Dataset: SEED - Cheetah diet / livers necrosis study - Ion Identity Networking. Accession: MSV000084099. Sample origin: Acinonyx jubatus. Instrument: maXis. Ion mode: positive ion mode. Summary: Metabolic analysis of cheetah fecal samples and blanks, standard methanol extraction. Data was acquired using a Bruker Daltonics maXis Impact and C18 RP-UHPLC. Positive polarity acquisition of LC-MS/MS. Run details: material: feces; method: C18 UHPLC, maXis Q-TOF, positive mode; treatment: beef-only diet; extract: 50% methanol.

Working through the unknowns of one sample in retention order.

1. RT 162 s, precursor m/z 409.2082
200.138;999 [C9H18N3O2+], 155.117;584 [C8H15N2O+], 183.112;548 [C9H15N2O2+], 141.101;406 [C7H13N2O+], 86.096;396 [C5H12N+], 136.075;385 [C8H10NO+], 165.055;144 [C9H9O3+], 201.140;128,
182.080;115 [C9H12NO3+], 138.090;108 [C8H12NO+], 166.085;92 [C9H12NO2+], 375.154;79, 156.120;70, 220.059;69 [C11H10NO4+], 333.140;64 [C17H21N2O5+], 110.023;50 [C5H4NO2+],
329.150;40 [C18H21N2O4+], 120.080;40 [C8H10N+], 295.164;39, 98.024;39, 232.135;37, 87.055;37, 184.114;36, 183.087;35,
228.132;35, 113.109;33, 166.061;33, 116.071;32, 123.045;30, 86.061;28, 146.059;27, 202.142;26,
259.142;26, 129.105;24, 305.149;24, 182.127;23
Best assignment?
[M+H]+ of C19H28N4O6; a weak lead is Asn-Leu-Tyr, CC(C)CC(NC(=O)C(N)CC(N)=O)C(=O)NC(Cc1ccc(O)cc1)C(=O)O or something close to it. Class: Polypeptides. (p = 0.52).
Candidates for C19H28N4O6 [M+H]+, with the chance of each: Asn-Leu-Tyr, CC(C)CC(NC(=O)C(N)CC(N)=O)C(=O)NC(Cc1ccc(O)cc1)C(=O)O, p=42%; Asn-Ile-Tyr, CCC(C)C(NC(=O)C(N)CC(N)=O)C(=O)NC(Cc1ccc(O)cc1)C(=O)O, p=10%; none of these, p=48%

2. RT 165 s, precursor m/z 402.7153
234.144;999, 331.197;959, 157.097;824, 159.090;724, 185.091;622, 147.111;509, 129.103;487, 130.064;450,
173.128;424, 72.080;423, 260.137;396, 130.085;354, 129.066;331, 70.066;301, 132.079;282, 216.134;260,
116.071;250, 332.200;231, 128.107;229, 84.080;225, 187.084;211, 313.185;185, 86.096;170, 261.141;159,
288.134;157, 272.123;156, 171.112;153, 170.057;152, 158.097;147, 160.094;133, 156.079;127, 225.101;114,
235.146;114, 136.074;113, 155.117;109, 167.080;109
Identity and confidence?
Low-mass fragments fit 158.097 C11H12N+, 147.111 C6H15N2O2+, 130.064 C9H8N+, 116.071 C5H10NO2+, 86.096 C5H12N+, 84.080 C5H10N+, 72.080 C4H10N+. Often a marker: 130.064 (indole methylene), 86.096 (leucine or isoleucine immonium), 84.080 (lysine or pipecolate immonium); isomers are possible. No confident formula. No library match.

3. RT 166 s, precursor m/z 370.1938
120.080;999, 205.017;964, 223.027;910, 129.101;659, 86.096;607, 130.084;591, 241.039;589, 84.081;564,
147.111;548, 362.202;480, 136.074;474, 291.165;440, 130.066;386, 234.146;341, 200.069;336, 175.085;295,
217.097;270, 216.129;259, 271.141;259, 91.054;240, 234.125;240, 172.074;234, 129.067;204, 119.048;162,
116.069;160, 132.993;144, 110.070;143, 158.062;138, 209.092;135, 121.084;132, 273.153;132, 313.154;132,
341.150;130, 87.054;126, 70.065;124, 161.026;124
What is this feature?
Low-mass fragments fit 147.111 C6H15N2O2+, 120.080 C8H10N+, 116.069 C5H10NO2+, 91.054 C7H7+, 87.054 C3H7N2O+, 86.096 C5H12N+, 84.081 C5H10N+, 70.065 C4H8N+. Often a marker: 120.080 (phenylalanine immonium), 91.054 (benzyl or tropylium), 86.096 (leucine or isoleucine immonium); isomers are possible. No confident formula. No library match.

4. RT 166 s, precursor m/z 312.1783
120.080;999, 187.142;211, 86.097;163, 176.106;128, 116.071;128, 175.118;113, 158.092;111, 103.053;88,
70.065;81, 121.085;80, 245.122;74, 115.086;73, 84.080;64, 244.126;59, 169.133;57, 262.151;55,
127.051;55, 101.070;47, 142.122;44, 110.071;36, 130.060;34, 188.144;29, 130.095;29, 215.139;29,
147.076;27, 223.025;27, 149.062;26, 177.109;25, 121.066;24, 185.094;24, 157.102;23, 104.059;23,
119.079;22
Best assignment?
Low-mass fragments fit 120.080 C8H10N+, 116.071 C5H10NO2+, 115.086 C5H11N2O+, 86.097 C5H12N+, 84.080 C5H10N+, 70.065 C4H8N+. Often a marker: 120.080 (phenylalanine immonium), 86.097 (leucine or isoleucine immonium); isomers are possible. No confident formula. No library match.

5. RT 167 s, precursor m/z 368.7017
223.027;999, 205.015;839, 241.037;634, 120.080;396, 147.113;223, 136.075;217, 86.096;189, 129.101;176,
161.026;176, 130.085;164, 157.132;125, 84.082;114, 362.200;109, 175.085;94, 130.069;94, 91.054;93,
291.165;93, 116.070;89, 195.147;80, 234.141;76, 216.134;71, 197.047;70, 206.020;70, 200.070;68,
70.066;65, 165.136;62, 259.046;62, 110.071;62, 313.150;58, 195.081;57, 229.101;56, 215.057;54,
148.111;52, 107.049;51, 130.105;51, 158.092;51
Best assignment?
Low-mass fragments fit 148.111 C10H14N+, 120.080 C8H10N+, 116.070 C5H10NO2+, 91.054 C7H7+, 86.096 C5H12N+, 84.082 C5H10N+, 70.066 C4H8N+. Often a marker: 120.080 (phenylalanine immonium), 86.096 (leucine or isoleucine immonium); isomers are possible. No confident formula. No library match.

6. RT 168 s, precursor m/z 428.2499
129.102;999 [C6H13N2O+], 157.096;738 [C7H13N2O2+], 214.118;542 [C9H16N3O3+], 116.070;259 [C5H10NO2+], 285.192;174 [C13H25N4O3+], 72.081;131 [C4H10N+], 267.179;90, 158.098;82,
130.105;80, 183.148;78 [C10H19N2O+], 215.121;75, 213.123;58 [C10H17N2O3+], 211.143;46 [C11H19N2O2+], 223.028;43, 313.187;35, 173.091;34,
286.192;29, 241.035;28, 86.097;28, 205.018;26, 268.165;25, 169.097;24, 70.067;23, 130.085;21,
84.082;20
Annotation?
[M+H]+ of C19H33N5O6; a weak lead is CC(C)C(NC(=O)CN)C(=O)NCC(=O)NC(C(=O)N1CCCC1C(=O)O)C(C)C or something close to it. Class: Polypeptides. (p = 0.61).
Candidates for C19H33N5O6 [M+H]+, with the chance of each: CC(C)C(NC(=O)CN)C(=O)NCC(=O)NC(C(=O)N1CCCC1C(=O)O)C(C)C, p=61%; none of these, p=39%

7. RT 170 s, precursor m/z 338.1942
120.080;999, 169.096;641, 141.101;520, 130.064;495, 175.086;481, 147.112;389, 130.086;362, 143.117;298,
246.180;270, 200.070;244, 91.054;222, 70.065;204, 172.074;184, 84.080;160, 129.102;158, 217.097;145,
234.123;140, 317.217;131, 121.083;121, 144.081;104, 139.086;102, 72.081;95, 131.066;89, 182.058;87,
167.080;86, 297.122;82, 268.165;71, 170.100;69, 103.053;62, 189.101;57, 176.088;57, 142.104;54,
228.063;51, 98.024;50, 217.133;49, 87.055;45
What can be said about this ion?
Low-mass fragments fit 144.081 C10H10N+, 130.064 C9H8N+, 120.080 C8H10N+, 91.054 C7H7+, 84.080 C5H10N+, 72.081 C4H10N+, 70.065 C4H8N+. Often a marker: 130.064 (indole methylene), 120.080 (phenylalanine immonium), 91.054 (benzyl or tropylium); isomers are possible. No confident formula. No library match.

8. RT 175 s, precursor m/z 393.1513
216.087;999, 300.106;490 [C14H14N5O3+], 240.086;449, 241.091;158, 230.104;130, 217.088;105, 246.096;89, 129.101;88 [C6H13N2O+],
301.110;85, 272.111;78, 185.165;77, 218.102;62, 204.088;56, 70.065;54 [C4H8N+], 187.106;53 [C8H15N2O3+], 86.094;51,
268.079;48, 72.080;42 [C4H10N+], 258.099;41, 110.071;40 [C5H8N3+], 84.081;38, 195.145;34, 273.119;34, 130.087;32,
116.068;32, 223.146;32, 120.079;31, 130.064;30, 203.087;30, 302.109;30, 202.084;29, 128.069;29,
231.108;29, 199.107;27, 183.149;27, 143.116;26
Which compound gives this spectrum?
[M+H]+ of C16H20N6O6; best candidate, uncertain: COC(=O)NC(C(=O)OC)C(O)Cc1c(C)nc2n(C)c3nc[nH]c3c(=O)n12. (p = 0.63).
Candidates for C16H20N6O6 [M+H]+, with the chance of each: COC(=O)NC(C(=O)OC)C(O)Cc1c(C)nc2n(C)c3nc[nH]c3c(=O)n12, p=63%; COC(=O)NC(CC(O)c1c(C)nc2n(C)c3nc[nH]c3c(=O)n12)C(=O)OC (in silico), p=3%; none of these, p=34%

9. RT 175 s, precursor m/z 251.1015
146.059;999 [C9H8NO+], 120.043;222 [C7H6NO+ from *C(=O)c1ccccc1N], 94.065;183 [C6H8N+ from *c1ccccc1N], 243.085;160, 174.054;156 [C10H8NO2+], 147.061;138, 120.080;84 [C8H10N+], 214.098;80,
198.064;78, 118.064;77 [C8H8N+], 133.048;72 [C5H9O4+], 99.007;72 [C4H3O3+], 150.053;68 [C8H8NO2+], 128.049;63 [C9H6N+], 84.080;50 [C5H10N+], 172.087;42,
192.066;41, 88.041;40, 177.022;39
Annotation?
[M+H]+ of C12H14N2O4, probably 2-acetamido-4-(2-aminophenyl)-4-oxobutanoic acid, CC(=O)NC(CC(=O)c1ccccc1N)C(=O)O. Class: Organooxygen compounds. (p = 0.81).
Candidates for C12H14N2O4 [M+H]+, with the chance of each: 2-acetamido-4-(2-aminophenyl)-4-oxobutanoic acid, CC(=O)NC(CC(=O)c1ccccc1N)C(=O)O, p=81%; none of these, p=19%

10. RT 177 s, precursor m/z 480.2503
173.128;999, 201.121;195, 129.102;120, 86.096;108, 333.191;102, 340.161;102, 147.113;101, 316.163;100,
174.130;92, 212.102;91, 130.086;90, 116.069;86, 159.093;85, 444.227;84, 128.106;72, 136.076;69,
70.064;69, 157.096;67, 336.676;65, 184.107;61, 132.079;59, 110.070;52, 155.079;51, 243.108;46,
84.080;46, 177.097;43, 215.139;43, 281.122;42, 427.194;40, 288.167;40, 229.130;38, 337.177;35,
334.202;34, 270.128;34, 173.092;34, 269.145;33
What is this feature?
Low-mass fragments fit 136.076 C8H10NO+, 116.069 C5H10NO2+, 86.096 C5H12N+, 70.064 C4H8N+. No confident formula. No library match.

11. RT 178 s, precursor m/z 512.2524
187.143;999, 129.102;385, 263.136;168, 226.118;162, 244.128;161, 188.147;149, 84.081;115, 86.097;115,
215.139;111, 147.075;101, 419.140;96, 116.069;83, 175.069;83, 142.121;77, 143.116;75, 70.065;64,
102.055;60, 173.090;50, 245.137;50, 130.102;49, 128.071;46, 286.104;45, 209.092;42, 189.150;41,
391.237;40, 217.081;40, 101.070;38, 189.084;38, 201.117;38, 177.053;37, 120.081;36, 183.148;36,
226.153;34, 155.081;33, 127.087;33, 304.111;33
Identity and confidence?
Low-mass fragments fit 116.069 C5H10NO2+, 102.055 C4H8NO2+, 86.097 C5H12N+, 84.081 C5H10N+, 70.065 C4H8N+. No confident formula. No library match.

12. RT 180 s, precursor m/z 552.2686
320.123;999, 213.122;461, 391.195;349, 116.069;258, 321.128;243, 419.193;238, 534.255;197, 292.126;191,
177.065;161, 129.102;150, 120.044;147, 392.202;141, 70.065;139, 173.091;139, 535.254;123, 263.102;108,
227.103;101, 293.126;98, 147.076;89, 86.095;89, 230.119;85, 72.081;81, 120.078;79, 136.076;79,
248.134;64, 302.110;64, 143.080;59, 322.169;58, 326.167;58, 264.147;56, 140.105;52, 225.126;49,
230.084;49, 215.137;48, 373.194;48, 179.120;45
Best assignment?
Neutral losses: H2O to 534.255. Low-mass fragments fit 136.076 C8H10NO+, 116.069 C5H10NO2+, 86.095 C5H12N+, 72.081 C4H10N+, 70.065 C4H8N+. Tentative formulas, best first: C30H38N3O7+ (score 0.15, explains 96%). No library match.

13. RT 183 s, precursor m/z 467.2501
120.080;999 [C8H10N+], 176.106;699 [C11H14NO+], 195.148;449 [C11H19N2O+], 86.096;437 [C5H12N+], 221.127;384 [C12H17N2O2+], 165.139;373 [C10H17N2+], 187.143;338 [C9H19N2O2+], 231.112;332 [C13H15N2O2+],
322.216;234, 116.070;208 [C5H10NO2+], 219.132;203 [C9H19N2O4+], 148.112;199 [C10H14N+], 173.093;195, 197.127;165 [C10H17N2O2+], 70.065;159 [C4H8N+], 249.121;141 [C13H17N2O3+],
278.222;132 [C16H28N3O+], 215.140;131, 155.078;119, 84.081;118 [C5H10N+], 186.092;115, 209.125;115, 223.142;109 [C12H19N2O2+], 136.075;105 [C8H10NO+],
261.195;104 [C16H25N2O+], 121.083;97, 129.103;95 [C6H13N2O+], 263.138;91 [C14H19N2O3+], 227.108;88, 232.118;87, 465.265;86, 250.124;78,
256.165;69 [C12H22N3O3+], 72.081;67 [C4H10N+], 128.069;66 [C6H10NO2+], 196.153;66
Best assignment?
C22H35N4O7+; most likely C22H34N4O7 as [M+H]+. No structure assigned. Class: Polypeptides. (p = 0.89).
Candidates for C22H34N4O7 [M+H]+, with the chance of each: CC(C)CC(NC(=O)C(NC(=O)C(N)Cc1ccccc1)C(C)O)C(=O)NC(CO)C(=O)O (in silico), p=11%; CCC(C)C(NC(=O)C(NC(=O)C(N)Cc1ccccc1)C(C)O)C(=O)NC(CO)C(=O)O (in silico), p=4%; none of these, p=85%

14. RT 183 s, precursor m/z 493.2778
493.281;999 [C28H37N4O4+ precursor], 265.083;661 [C17H13O3+], 155.118;280 [C8H15N2O+], 229.200;242 [C11H25N4O+], 251.066;175, 86.096;156 [C5H12N+], 195.112;136 [C10H15N2O2+], 136.075;134 [C8H10NO+],
119.048;127 [C8H7O+], 70.065;126 [C4H8N+], 173.093;120 [C7H13N2O3+], 464.259;120, 237.124;113, 120.058;112, 266.089;99, 120.080;92 [C8H10N+],
336.193;85 [C22H26NO2+], 476.255;84 [C28H34N3O4+], 269.114;81, 116.070;79 [C5H10NO2+], 265.119;79, 251.140;73, 322.143;66 [C20H20NO3+], 100.075;65 [C5H10NO+],
113.072;62, 465.260;62, 281.161;60, 128.069;60 [C6H10NO2+], 214.190;59 [C11H24N3O+], 218.100;59, 366.165;59 [C22H24NO4+], 127.087;57 [C6H11N2O+],
173.125;55, 129.102;54 [C6H13N2O+], 237.092;53 [C16H13O2+], 171.076;51 [C7H11N2O3+]
Annotation?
C28H37N4O4+; most likely C28H36N4O4 as [M+H]+. No structure assigned. This scan alone may not settle the call. (p = 0.86).
Candidates for C28H36N4O4 [M+H]+, with the chance of each: O=C1C2c3cc(ccc3OC2c2ccc(O)cc2)C2CC(O)=NCCCN1CCCCNCCCN2, p=22%; O=C1CC2NCCCNCCCCN(CCCN1)C(=O)C=Cc1ccc(O)c(c1)Oc1ccc2cc1, p=12%; O=C1CC2NCCCNCCCCN(CCCN1)C(=O)C1c3c(cccc32)OC1c1ccc(O)cc1, p=12%; none of these, p=54%

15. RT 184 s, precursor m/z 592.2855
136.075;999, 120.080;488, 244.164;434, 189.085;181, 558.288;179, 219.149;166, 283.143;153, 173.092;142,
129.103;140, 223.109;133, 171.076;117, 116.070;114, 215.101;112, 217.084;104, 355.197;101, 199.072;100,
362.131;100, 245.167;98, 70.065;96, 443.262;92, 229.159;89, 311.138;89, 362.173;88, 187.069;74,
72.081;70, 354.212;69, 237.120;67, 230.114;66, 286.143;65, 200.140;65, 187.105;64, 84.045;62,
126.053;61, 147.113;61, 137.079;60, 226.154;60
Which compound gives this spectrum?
Low-mass fragments fit 129.103 C6H13N2O+, 120.080 C8H10N+, 116.070 C5H10NO2+, 84.045 C4H6NO+, 72.081 C4H10N+, 70.065 C4H8N+. Often a marker: 120.080 (phenylalanine immonium); isomers are possible. No confident formula. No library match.

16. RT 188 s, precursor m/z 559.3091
200.139;999 [C9H18N3O2+], 228.132;524 [C10H18N3O3+], 243.134;271, 183.112;210 [C9H15N2O2+], 341.218;205, 213.124;201 [C10H17N2O3+], 86.095;171 [C5H12N+], 215.140;162,
201.141;150, 201.085;146 [C8H13N2O4+], 229.133;113, 332.181;109, 155.118;98 [C8H15N2O+], 227.104;94, 141.102;69 [C7H13N2O+], 214.125;66,
116.069;60, 324.196;53 [C21H26NO2+], 129.101;52 [C6H13N2O+], 102.054;52 [C4H8NO2+], 136.075;45 [C8H10NO+], 342.218;44, 173.095;39, 455.251;38,
209.087;36, 244.133;35, 470.259;34, 296.195;33, 199.108;33, 219.097;33, 282.179;32, 143.081;31,
202.087;31, 230.117;29, 227.174;29, 173.127;28
Identity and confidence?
C24H43N6O9+; most likely C24H42N6O9 as [M+H]+. No structure assigned. (p = 0.90)
